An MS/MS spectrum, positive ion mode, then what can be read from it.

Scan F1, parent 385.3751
95.084 [2.1]
97.100 [4.8] [C7H13+]
109.100 [2.4]
111.117 [2.8]
112.073 [1.5]
116.074 [1.2]
124.078 [1.2]
130.086 [6.5] [C6H12NO2+]
131.087 [1.6]
136.974 [2.1]
148.099 [1.3]
149.096 [1.5]
165.051 [1.1]
187.940 [1.5]
191.121 [1.2]
206.082 [1.2]
230.962 [1.3]
244.133 [1.2]
254.284 [100.0] [C17H36N+]
255.287 [12.6]
256.290 [1.7]
267.062 [1.1]
272.295 [36.0] [C17H38NO+]
273.298 [10.4]
274.301 [2.7]
277.265 [1.2]
282.127 [1.2]
282.282 [6.4]
306.242 [2.4]
328.670 [1.3]
351.205 [1.2]
366.297 [1.8]
367.368 [4.4] [C23H47N2O+ (loss of H2O)]
368.313 [1.3]
383.327 [1.7]
385.379 [5.8] [C23H49N2O2+ precursor]
Which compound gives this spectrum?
Likely formula C23H48N2O2 ([M+H]+, ion C23H49N2O2+). Estimated probability 0.88. tR 10.7 min.

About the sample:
Species: Photorhabdus or Xenorhabdus
Acquired on: impact
Preparation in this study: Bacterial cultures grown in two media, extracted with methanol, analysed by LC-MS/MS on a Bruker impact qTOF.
Method: Bruker impact qTOF LC-MS/MS
Extract: methanol
Material: bacterial culture extract
Title: PhotoXeno Thai screen
